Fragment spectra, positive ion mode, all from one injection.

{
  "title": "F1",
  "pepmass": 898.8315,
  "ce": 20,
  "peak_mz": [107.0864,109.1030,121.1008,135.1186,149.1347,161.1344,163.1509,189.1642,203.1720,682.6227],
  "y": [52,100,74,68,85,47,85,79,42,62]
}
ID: Small ions: 135.1186 C10H15+, 109.1030 C8H13+, 107.0864 C8H11+. RT 592 s.

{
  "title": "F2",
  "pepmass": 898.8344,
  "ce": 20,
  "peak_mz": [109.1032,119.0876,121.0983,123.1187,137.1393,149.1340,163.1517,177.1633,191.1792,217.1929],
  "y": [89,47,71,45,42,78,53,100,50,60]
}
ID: Small ions: 149.1340 C11H17+, 123.1187 C9H15+. RT 593 s.

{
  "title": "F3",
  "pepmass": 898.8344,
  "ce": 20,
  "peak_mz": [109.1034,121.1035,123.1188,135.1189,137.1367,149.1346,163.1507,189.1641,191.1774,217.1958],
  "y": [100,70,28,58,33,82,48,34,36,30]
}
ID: Unknown. RT 593 s.

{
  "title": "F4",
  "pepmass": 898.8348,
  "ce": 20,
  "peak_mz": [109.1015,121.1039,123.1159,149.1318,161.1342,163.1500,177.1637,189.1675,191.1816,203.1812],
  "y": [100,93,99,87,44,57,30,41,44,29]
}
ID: Small ions: 163.1500 C12H19+. RT 593 s.

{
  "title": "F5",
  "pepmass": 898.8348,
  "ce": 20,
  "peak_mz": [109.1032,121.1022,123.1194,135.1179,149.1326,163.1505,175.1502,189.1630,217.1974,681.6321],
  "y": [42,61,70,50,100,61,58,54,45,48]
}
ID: Small ions: 135.1179 C10H15+. RT 593 s.

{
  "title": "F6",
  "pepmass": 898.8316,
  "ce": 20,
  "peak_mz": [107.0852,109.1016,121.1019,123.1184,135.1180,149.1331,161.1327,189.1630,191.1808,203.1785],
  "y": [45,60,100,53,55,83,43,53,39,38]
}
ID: Small ions: 149.1331 C11H17+, 135.1180 C10H15+, 123.1184 C9H15+, 109.1016 C8H13+. RT 594 s.

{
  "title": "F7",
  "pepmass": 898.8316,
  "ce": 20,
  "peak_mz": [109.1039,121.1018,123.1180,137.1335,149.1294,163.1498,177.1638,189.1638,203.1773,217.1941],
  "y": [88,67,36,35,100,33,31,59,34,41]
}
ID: Small ions: 163.1498 C12H19+, 137.1335 C10H17+, 123.1180 C9H15+. RT 594 s.

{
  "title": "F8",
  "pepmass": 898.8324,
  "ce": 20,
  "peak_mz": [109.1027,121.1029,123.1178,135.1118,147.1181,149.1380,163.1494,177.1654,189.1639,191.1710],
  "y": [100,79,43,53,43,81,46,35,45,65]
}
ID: Small ions: 163.1494 C12H19+, 149.1380 C5H17N4O+, 123.1178 C9H15+, 109.1027 C8H13+. RT 594 s.

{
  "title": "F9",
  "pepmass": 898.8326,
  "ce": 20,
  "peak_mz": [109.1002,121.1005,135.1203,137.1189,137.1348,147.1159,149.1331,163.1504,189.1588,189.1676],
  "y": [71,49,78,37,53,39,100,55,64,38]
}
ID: Small ions: 149.1331 C11H17+. RT 595 s.

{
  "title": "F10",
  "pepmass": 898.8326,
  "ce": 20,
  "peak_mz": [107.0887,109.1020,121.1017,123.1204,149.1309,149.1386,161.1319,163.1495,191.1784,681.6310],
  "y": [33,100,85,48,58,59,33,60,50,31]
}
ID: Small ions: 163.1495 C12H19+, 149.1386 C5H17N4O+, 109.1020 C8H13+. RT 595 s.

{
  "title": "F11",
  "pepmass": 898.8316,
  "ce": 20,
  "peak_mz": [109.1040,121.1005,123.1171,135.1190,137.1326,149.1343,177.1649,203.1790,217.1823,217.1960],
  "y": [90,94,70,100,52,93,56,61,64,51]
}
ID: No confident match or formula. RT 595 s.

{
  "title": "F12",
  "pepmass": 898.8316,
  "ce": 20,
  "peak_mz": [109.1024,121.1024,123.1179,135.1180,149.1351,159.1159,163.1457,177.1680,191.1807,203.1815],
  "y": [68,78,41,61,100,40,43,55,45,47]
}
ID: Small ions: 135.1180 C10H15+, 123.1179 C9H15+, 109.1024 C8H13+. RT 596 s.

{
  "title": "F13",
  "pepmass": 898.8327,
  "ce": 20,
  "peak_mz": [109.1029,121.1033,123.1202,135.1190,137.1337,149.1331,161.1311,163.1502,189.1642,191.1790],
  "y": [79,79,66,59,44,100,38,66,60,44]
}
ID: Small ions: 149.1331 C11H17+, 137.1337 C10H17+, 109.1029 C8H13+. RT 596 s.

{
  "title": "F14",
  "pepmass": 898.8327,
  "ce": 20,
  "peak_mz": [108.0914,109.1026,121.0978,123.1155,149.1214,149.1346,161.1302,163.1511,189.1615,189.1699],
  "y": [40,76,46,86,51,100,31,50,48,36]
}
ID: Small ions: 109.1026 C8H13+. RT 596 s.

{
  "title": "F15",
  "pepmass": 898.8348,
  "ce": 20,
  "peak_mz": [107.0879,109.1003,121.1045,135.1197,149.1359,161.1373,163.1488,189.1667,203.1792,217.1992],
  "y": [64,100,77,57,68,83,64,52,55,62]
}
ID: Small ions: 163.1488 C12H19+. RT 596 s.

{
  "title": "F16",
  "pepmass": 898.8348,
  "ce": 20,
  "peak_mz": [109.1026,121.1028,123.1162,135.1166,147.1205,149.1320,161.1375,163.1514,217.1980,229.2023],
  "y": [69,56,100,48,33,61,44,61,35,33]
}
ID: Small ions: 109.1026 C8H13+. RT 597 s.

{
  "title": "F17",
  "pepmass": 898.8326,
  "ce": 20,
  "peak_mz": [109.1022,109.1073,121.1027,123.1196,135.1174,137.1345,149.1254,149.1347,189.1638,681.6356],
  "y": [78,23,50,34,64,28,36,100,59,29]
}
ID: Small ions: 135.1174 C10H15+, 109.1022 C8H13+. RT 597 s.

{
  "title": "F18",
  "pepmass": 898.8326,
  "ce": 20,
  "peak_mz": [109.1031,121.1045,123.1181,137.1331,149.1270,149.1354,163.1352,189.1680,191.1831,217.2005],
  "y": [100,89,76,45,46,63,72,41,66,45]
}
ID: Small ions: 149.1270 C6H17N2O2+, 137.1331 C10H17+, 123.1181 C9H15+. RT 598 s.

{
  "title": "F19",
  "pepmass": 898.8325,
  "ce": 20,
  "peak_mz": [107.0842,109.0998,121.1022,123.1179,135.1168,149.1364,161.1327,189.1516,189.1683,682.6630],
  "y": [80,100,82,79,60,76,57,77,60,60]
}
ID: Small ions: 123.1179 C9H15+. RT 598 s.

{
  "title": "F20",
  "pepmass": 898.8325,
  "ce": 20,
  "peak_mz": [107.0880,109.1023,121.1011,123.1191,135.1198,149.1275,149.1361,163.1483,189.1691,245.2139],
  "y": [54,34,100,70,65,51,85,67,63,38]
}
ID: Small ions: 109.1023 C8H13+. RT 598 s.

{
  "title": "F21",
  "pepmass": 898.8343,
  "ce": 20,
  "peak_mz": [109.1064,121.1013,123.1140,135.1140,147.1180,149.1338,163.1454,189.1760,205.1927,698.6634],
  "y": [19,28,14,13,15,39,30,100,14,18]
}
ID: Small ions: 149.1338 C11H17+. RT 599 s.

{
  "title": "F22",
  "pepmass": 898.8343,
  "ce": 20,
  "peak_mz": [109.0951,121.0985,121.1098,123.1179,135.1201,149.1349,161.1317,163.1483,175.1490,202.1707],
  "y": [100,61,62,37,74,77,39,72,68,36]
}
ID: Small ions: 123.1179 C9H15+. RT 599 s.

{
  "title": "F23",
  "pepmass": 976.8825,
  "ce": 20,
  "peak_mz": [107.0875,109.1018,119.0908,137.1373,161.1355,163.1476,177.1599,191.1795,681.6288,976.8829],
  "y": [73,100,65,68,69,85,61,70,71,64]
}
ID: Small ions: 109.1018 C8H13+. RT 609 s.

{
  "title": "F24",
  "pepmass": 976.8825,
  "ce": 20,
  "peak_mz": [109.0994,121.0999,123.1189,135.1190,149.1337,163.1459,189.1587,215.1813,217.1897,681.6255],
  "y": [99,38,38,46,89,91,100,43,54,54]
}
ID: Small ions: 149.1337 C11H17+. RT 609 s.

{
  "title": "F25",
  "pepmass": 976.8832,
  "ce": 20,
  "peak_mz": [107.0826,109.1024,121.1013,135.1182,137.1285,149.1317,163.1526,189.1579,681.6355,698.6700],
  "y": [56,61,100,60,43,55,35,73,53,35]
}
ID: Small ions: 135.1182 C10H15+, 109.1024 C8H13+. RT 609 s.

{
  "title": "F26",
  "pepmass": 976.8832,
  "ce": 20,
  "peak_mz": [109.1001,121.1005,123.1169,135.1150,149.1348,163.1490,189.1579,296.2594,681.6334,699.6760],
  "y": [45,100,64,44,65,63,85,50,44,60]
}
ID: Small ions: 163.1490 C12H19+. RT 609 s.

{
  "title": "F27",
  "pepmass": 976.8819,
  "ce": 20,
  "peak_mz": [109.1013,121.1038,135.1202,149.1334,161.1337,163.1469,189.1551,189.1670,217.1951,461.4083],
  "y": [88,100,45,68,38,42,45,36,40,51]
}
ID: Small ions: 149.1334 C11H17+. RT 610 s.

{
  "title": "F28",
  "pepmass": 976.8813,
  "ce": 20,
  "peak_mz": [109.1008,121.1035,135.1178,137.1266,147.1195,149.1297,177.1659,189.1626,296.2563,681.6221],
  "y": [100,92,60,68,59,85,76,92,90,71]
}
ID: Small ions: 135.1178 C10H15+. RT 610 s.

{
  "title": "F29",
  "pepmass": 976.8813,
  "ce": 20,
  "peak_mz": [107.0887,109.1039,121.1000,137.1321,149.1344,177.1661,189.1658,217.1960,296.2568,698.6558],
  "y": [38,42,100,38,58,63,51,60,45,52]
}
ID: Unknown. RT 610 s.

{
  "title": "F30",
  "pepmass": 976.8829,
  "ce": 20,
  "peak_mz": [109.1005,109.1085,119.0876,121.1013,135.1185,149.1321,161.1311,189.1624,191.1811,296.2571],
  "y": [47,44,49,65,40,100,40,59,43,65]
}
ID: Small ions: 135.1185 C10H15+. RT 611 s.

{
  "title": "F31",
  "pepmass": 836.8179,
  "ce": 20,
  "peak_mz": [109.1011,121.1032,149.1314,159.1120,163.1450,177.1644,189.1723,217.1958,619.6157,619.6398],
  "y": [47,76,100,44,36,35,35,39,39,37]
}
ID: Unknown. RT 611 s.

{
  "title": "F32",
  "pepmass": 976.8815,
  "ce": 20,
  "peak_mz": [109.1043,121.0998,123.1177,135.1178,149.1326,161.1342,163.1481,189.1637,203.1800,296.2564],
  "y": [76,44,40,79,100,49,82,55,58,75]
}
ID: Small ions: 135.1178 C10H15+, 123.1177 C9H15+. RT 612 s.

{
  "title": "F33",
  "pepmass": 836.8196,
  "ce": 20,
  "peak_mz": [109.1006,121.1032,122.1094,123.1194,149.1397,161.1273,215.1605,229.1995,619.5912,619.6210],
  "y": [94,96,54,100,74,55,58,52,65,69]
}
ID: Small ions: 149.1397 C5H17N4O+. RT 612 s.

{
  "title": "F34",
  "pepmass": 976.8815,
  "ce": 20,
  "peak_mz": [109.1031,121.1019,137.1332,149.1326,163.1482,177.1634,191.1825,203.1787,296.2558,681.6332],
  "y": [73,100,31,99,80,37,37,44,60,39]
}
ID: Small ions: 137.1332 C10H17+. RT 612 s.

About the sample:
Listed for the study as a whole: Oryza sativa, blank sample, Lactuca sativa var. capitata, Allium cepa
Mass spectrometer: Waters Xevo G2 Q-Tof
Sample: tissue: leaf, stem; organism: Cucurbita maxima; cultivar: Ebisu; growth med: soil (promix and vermiculite)
Title: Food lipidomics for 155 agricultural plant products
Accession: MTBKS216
